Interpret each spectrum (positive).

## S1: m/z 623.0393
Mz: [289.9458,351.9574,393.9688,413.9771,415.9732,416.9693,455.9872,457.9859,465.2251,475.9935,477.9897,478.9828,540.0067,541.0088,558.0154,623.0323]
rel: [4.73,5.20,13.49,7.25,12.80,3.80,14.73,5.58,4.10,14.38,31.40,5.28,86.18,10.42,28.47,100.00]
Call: Reads as inorganic or metal-containing ion. A better scan would help confirm this. Observed at 260 s.

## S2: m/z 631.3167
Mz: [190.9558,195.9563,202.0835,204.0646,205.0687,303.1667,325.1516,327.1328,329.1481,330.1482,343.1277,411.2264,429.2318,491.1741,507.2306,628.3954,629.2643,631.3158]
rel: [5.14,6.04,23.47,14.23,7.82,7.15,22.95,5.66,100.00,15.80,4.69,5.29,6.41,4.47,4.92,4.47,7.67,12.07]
ann: [null,null,null,"C11H10NO3+",null,null,null,null,null,null,null,null,null,null,null,null,null,null]
Call: Ion formula probably C33H44N4NaO7+. Observed at 272 s.
Candidates for C33H44N4O7 [M+Na]+, with the chance of each: CCC1=C(C)C(Cc2[nH]c(Cc3[nH]c(CC4NC(=O)C(C)=C4CCO)c(C)c3CCC(=O)O)c(CCC(=O)O)c2C)NC1=O, p=0.25; other, p=0.75

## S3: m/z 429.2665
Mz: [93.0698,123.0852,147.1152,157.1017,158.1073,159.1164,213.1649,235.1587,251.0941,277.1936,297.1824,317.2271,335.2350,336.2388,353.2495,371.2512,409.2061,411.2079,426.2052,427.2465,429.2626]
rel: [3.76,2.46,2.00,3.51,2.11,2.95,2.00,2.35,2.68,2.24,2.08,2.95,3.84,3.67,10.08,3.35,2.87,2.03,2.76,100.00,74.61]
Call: Ion formula probably C24H38NaO5+. This ion alone may not settle the call. Observed at 279 s.

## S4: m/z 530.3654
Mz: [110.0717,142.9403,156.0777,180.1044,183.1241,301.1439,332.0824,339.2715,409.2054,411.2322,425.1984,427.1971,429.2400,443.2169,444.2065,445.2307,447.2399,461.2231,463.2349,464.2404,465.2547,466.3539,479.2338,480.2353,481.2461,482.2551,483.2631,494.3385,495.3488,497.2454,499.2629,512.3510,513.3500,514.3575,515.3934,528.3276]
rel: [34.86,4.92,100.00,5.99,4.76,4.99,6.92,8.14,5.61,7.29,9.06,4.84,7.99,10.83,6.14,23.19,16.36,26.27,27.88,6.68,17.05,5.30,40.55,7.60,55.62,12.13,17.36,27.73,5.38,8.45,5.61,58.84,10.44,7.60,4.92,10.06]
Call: Ion formula probably C30H48N3O5+. A better scan would help confirm this. Observed at 280 s.

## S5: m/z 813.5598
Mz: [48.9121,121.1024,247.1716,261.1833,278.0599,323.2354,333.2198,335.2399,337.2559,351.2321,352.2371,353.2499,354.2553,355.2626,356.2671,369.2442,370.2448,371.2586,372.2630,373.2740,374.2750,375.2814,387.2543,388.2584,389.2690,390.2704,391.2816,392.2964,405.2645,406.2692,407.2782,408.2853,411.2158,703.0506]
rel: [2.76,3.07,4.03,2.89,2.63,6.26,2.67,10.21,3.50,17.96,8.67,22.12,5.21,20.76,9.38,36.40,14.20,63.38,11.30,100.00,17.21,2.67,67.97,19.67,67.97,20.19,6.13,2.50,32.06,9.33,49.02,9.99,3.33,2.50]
ann: [null,null,null,null,null,"C23H31O+",null,"C17H35O6+",null,null,null,"C17H37O7+",null,"C24H35O2+",null,null,null,"C24H35O3+",null,"C24H37O3+",null,null,"C24H35O4+",null,"C24H37O4+",null,"C24H39O4+",null,"C24H37O5+",null,"C24H39O5+",null,null,null]
Call: Ion formula probably C48H77O10+. Observed at 280 s.

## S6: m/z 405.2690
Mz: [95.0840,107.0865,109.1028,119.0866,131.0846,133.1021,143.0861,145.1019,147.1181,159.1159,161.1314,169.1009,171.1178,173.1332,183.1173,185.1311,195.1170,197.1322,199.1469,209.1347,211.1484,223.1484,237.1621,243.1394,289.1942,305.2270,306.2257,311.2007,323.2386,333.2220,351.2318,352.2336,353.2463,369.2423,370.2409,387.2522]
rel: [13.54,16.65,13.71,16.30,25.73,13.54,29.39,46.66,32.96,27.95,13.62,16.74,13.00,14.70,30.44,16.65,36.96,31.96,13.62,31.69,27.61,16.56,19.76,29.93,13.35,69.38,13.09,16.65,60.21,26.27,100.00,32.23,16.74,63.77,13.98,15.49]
ann: ["C7H11+","C8H11+",null,"C9H11+","C10H11+","C10H13+","C11H11+","C11H13+",null,"C12H15+","C12H17+","C13H13+","C13H15+","C13H17+","C14H15+","C14H17+","C15H15+","C15H17+","C15H19+",null,"C16H19+",null,null,"C16H19O2+","C22H25+",null,null,"C21H27O2+ (C3H10O3 lost)","C23H31O+ (CH6O4 lost)","C24H29O+ (H8O4 lost)","C24H31O2+ (3 H2O lost)",null,null,"C24H33O3+ (2 H2O lost)",null,"C24H35O4+ (H2O lost)"]
Call: Likely 3a-7,12-diketo-cholanic-acid, CC(CCC(=O)O)C1CCC2C3C(=O)CC4CC(O)CCC4(C)C3CC(=O)C12C or a close isomer (C24H36O5, [M+H]+). Observed at 281 s.
Candidates for C24H36O5 [M+H]+, with the chance of each: 3a-7,12-diketo-cholanic-acid, CC(CCC(=O)O)C1CCC2C3C(=O)CC4CC(O)CCC4(C)C3CC(=O)C12C, p=0.44; CC(CCC(=O)O)C1CC(=O)C2=C3CCC4CC(O)CCC4(C)C3CC(O)C21C, p=0.05; CC12CCC(O)CC1CC(=O)C1(C)C2CC(=O)C2(C)C(CCCC(=O)O)CCC21, p=0.05; 3alpha-Hydroxy-11,12-dioxo-5beta-cholan-24-oic Acid, CC(CCC(=O)O)C1CCC2C3CCC4CC(O)CCC4(C)C3C(=O)C(=O)C12C, p=0.04; 2beta,3beta-Dihydroxy-6-oxo-5alpha-chol-7-en-24-oic acid, CC(CCC(=O)O)C1CCC2C3=CC(=O)C4CC(O)C(O)CC4(C)C3CCC21C, p=0.03; other, p=0.39

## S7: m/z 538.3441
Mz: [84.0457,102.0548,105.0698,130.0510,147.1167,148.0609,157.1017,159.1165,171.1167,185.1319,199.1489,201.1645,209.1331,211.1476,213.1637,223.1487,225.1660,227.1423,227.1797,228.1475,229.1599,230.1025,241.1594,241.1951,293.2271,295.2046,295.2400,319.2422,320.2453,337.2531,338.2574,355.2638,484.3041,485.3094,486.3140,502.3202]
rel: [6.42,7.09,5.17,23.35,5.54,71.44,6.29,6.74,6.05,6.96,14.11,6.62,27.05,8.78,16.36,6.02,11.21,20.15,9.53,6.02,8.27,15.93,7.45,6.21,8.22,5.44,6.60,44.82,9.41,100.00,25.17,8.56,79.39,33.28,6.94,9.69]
ann: ["C4H6NO+","C4H8NO2+","C8H9+","C5H8NO3+","C11H15+","C5H10NO4+","C12H13+","C12H15+","C13H15+","C14H17+","C15H19+","C15H21+","C16H17+","C16H19+","C16H21+","C17H19+",null,"C16H19O+","C17H23+",null,"C16H21O+","C10H16NO5+","C17H21O+","C18H25+","C22H29+","C21H27O+","C22H31+",null,null,"C17H37O6+",null,"C24H35O2+","C29H42NO5+ (3 H2O lost)",null,null,null]
Call: Likely Glu-CA, CC(CCC(=O)NC(CCC(=O)O)C(=O)O)C1CCC2C3C(O)CC4CC(O)CCC4(C)C3CC(O)C12C or a close isomer (C29H47NO8, [M+H]+). A better scan would help confirm this. Observed at 283 s.
Candidates for C29H47NO8 [M+H]+, with the chance of each: Glu-CA, CC(CCC(=O)NC(CCC(=O)O)C(=O)O)C1CCC2C3C(O)CC4CC(O)CCC4(C)C3CC(O)C12C, p=0.34; other, p=0.66

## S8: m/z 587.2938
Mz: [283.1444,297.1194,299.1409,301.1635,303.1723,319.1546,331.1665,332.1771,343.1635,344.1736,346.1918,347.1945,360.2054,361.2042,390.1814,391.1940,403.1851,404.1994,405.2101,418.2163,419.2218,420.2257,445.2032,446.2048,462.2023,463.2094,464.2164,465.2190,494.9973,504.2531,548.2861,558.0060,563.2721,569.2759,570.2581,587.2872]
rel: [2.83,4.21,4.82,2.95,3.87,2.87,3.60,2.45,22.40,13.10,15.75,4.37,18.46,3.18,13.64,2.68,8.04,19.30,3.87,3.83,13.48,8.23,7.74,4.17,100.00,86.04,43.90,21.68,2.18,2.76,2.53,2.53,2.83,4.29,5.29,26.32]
ann: [null,null,null,null,null,null,null,null,null,"C22H22N3O+",null,null,"C23H26N3O+",null,null,null,null,null,null,null,null,null,null,null,null,"C28H31O6+",null,null,null,null,null,null,null,"C33H37N4O5+ (H2O lost)","C33H36N3O6+ (NH3 lost)","C33H39N4O6+ (precursor)"]
Call: Ion formula probably C33H39N4O6+. Observed at 284 s.
Candidates for C33H38N4O6 [M+H]+, with the chance of each: C=CC1=C(C)C(=O)NC1=CC1=NC(=Cc2[nH]c(CC3NC(=O)C(CC)=C3C)c(C)c2CCC(=O)O)C(CCC(=O)O)=C1C (in silico), p=0.10; other, p=0.90

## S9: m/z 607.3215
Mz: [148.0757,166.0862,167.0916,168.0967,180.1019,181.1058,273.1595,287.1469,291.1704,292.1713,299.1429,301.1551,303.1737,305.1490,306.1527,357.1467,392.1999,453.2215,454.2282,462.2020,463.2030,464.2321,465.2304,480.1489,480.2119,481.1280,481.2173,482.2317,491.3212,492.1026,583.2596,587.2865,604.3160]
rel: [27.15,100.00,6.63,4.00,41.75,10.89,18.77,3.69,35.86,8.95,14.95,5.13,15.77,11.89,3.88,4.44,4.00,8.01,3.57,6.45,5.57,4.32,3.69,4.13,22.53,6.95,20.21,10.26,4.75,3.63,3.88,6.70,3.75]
ann: ["C9H10NO+","C9H12NO2+",null,"C4H14N3O4+","C10H14NO2+",null,null,null,null,null,"C22H19O+",null,"C22H23O+",null,null,null,null,"C27H33O6+",null,null,"C30H27N2O3+",null,null,null,null,null,"C28H33O7+",null,"C31H43N2O3+",null,null,null,null]
Call: Ion formula probably C33H43N4O7+. Observed at 285 s.

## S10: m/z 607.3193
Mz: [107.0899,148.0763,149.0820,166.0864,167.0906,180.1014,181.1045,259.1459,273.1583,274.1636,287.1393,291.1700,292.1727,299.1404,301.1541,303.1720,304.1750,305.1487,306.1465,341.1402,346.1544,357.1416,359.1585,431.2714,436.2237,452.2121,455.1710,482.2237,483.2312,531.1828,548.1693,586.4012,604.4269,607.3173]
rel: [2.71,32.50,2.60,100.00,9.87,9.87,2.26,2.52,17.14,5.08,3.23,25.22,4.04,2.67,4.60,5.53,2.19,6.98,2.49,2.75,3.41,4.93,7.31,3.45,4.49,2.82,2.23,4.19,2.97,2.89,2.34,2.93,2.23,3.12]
ann: [null,"C9H10NO+",null,"C9H12NO2+",null,"C10H14NO2+",null,null,"C16H21N2O2+",null,null,null,null,null,null,null,null,null,null,null,null,null,null,null,null,null,null,"C26H32N3O6+",null,null,null,null,null,null]
Call: Ion C33H43N4O7+, likely [M+H]+ of C33H42N4O7; structure open. Class: Tetrapyrroles and derivatives. Observed at 287 s.

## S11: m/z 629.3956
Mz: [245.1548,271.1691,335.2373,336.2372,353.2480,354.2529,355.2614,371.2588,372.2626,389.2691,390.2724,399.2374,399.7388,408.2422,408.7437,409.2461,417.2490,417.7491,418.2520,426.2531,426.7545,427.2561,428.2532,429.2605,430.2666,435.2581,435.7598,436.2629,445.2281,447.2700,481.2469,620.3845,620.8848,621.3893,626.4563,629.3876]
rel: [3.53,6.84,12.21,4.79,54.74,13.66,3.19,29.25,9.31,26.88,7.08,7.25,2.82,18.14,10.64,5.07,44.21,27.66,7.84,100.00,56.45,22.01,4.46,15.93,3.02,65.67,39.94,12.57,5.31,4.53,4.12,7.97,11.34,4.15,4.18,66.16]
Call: Ion formula probably C33H57O11+. This ion alone may not settle the call. Observed at 294 s.

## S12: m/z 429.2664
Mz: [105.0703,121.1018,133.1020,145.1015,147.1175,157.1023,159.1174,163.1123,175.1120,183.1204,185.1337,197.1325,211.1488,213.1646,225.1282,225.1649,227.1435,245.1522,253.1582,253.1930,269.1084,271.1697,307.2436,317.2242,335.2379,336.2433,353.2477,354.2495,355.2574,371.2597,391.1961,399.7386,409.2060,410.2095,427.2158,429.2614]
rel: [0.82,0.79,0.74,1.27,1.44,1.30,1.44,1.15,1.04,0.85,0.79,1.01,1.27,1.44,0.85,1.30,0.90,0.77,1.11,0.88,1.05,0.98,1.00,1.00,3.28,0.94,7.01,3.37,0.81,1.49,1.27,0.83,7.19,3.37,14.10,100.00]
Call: Ion formula C24H38NaO5+; adduct and structure open. Observed at 295 s.

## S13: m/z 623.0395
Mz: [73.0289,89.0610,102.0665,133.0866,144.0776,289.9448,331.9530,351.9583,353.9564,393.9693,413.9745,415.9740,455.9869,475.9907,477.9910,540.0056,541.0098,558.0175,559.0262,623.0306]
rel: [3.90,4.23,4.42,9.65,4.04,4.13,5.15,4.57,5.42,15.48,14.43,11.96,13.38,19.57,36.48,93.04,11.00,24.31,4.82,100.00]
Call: Reads as inorganic or metal-containing ion. A better scan would help confirm this. Observed at 299 s.

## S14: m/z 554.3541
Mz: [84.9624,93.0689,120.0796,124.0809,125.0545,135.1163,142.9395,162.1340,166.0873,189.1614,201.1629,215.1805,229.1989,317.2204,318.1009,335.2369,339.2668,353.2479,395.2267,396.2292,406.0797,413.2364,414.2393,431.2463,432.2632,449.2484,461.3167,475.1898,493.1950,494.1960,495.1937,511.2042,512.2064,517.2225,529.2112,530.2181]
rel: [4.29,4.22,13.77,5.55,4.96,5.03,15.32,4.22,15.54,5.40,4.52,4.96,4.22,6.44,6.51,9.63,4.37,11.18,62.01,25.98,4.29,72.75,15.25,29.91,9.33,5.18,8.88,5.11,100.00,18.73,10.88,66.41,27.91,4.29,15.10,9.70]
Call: Ion formula probably C33H48NO6+. A better scan would help confirm this. Some main peaks are unassigned, so the spectrum may be mixed. Observed at 306 s.

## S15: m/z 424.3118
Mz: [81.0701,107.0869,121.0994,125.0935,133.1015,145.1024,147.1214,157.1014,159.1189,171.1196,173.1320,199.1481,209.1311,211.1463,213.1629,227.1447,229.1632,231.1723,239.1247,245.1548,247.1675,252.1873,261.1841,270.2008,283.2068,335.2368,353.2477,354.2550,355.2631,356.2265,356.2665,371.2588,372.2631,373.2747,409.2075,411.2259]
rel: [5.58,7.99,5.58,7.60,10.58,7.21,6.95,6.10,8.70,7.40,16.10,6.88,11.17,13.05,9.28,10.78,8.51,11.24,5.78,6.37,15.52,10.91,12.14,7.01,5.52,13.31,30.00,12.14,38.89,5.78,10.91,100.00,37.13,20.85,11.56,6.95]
ann: ["C6H9+",null,"C9H13+","C8H13O+","C10H13+",null,null,"C12H13+",null,null,"C13H17+","C15H19+","C16H17+","C16H19+","C16H21+",null,null,"C16H23O+","C13H19O4+",null,"C16H23O2+",null,"C17H25O2+",null,null,"C24H31O+ (H11NO4 lost)","C24H33O2+ (H9NO3 lost)",null,null,null,null,"C24H35O3+ (2 H2O + NH3 lost)",null,null,null,null]
Call: Ion formula probably C24H42NO5+. A better scan would help confirm this. Observed at 311 s.

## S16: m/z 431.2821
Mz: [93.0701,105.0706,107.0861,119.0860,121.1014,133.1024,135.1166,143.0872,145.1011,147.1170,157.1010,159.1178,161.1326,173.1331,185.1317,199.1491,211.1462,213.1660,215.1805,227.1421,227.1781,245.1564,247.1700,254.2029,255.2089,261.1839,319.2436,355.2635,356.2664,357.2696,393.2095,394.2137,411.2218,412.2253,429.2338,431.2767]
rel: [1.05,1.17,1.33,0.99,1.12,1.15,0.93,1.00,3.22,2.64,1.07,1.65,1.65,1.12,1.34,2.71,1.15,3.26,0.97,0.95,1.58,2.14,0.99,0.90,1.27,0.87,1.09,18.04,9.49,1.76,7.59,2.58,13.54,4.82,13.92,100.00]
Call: Ion formula C24H40NaO5+; adduct and structure open. A better scan would help confirm this. Observed at 312 s.

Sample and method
Sample origin: Homo sapiens
Instrument: maXis
Preparation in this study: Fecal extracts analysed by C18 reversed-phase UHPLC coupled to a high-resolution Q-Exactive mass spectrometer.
Clinical group: Crohn's disease
Material: feces
Project: IBD Severity Part 2 Human Samples
